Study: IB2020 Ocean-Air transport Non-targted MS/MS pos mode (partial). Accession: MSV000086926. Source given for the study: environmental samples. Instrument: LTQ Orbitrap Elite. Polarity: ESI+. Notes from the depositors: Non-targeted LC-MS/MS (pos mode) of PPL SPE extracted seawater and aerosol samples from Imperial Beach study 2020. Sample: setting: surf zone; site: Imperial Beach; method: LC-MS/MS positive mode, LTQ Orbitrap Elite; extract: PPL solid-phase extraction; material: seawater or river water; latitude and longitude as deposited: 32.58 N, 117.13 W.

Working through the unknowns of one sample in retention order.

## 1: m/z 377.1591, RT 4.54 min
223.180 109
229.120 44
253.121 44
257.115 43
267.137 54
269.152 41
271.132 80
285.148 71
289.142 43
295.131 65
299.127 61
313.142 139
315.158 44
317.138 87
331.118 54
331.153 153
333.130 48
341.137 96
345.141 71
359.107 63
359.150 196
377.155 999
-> Precursor loses 2 H2O to 341.137, CH2O2 to 331.153, CH2O2 + H2O to 313.142.

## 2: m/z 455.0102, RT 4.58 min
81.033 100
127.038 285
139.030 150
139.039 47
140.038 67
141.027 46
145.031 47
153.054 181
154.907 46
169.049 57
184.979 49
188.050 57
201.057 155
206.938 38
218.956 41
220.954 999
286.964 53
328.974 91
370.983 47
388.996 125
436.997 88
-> Small ions: 169.049 C8H9O4+, 153.054 C8H9O3+, 127.038 C6H7O3+, 81.033 C5H5O+.

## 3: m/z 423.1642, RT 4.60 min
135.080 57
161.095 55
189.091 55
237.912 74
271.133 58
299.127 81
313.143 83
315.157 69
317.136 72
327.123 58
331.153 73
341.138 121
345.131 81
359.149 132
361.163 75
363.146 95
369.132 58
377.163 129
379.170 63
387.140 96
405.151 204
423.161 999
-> Likely formula C21H26O9 ([M+H]+, ion C21H27O9+).

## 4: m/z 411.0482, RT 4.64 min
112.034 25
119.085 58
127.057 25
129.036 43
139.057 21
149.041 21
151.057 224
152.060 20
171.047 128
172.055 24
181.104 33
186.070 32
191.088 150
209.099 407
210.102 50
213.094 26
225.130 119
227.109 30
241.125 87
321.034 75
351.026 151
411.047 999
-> Formula candidates: C16H20BrN4O2S+ (score 0.67, explains 88%); C19H20ClO4S2+ (score 0.08, explains 84%). If right, neutral C16H19BrN4O2S, [M+H]+. If C16H20BrN4O2S+: main product ions: 351.026 C14H16BrN4S+, 321.034 C13H14BrN4O+, 227.109 C12H19O2S+, 213.094 C11H17O2S+, 209.099 C12H17OS+, 191.088 C12H15S+, 181.104 C11H17S+, 171.047 C8H11O2S+, 151.057 C9H11S+, 149.041 C9H9S+, 139.057 C8H11S+, 129.036 C6H9OS+, 127.057 C7H11S+, 119.085 C9H11+. Precursor loses C2H4O2 to 351.026.

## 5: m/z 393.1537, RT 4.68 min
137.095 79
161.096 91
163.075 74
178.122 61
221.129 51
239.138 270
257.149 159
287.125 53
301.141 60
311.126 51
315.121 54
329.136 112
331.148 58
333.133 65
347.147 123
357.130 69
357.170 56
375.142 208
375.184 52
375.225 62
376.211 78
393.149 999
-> Precursor loses H2O to 375.142, 2 H2O to 357.130, CH2O2 to 347.147, CH2O2 + H2O to 329.136. Small ions: 137.095 C9H13O+.

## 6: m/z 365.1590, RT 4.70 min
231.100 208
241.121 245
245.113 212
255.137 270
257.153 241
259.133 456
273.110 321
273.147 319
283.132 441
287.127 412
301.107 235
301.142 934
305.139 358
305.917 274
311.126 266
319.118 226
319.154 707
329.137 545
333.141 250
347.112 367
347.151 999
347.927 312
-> Precursor loses 2 H2O to 329.137, 3 H2O to 311.126, CH2O2 + H2O to 301.142.

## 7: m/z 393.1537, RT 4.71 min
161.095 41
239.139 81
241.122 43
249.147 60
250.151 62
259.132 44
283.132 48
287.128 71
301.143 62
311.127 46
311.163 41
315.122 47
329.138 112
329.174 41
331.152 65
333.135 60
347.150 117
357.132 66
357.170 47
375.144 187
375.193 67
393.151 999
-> Likely formula C20H24O8 ([M+H]+, ion C20H25O8+).

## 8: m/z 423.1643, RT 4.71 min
177.090 48 C11H13O2+
241.121 49 C16H17O2+ loss of C5H10O7
271.131 46 C17H19O3+ loss of C4H8O6
285.148 45 C18H21O3+ loss of C3H6O6
299.126 75 C18H19O4+ loss of C3H8O5
313.141 71 C19H21O4+ loss of C2H6O5
315.158 46 C19H23O4+ loss of C2H4O5
317.136 72
327.120 64
331.152 87 C19H23O5+ loss of C2H4O4
341.138 89 C20H21O5+ loss of CH6O4
345.133 80
359.148 120 C20H23O6+ loss of CH2O2 + H2O
361.160 65
362.231 300
363.142 93 C19H23O7+ loss of C2H4O2
377.159 93 C20H25O7+ loss of CH2O2
387.140 112
387.190 88
405.152 197 C21H25O8+ loss of H2O
405.198 64
423.161 999 precursor
-> Composition C21H27O9+; not identified further. A better scan would help confirm this. Estimated probability 0.97.
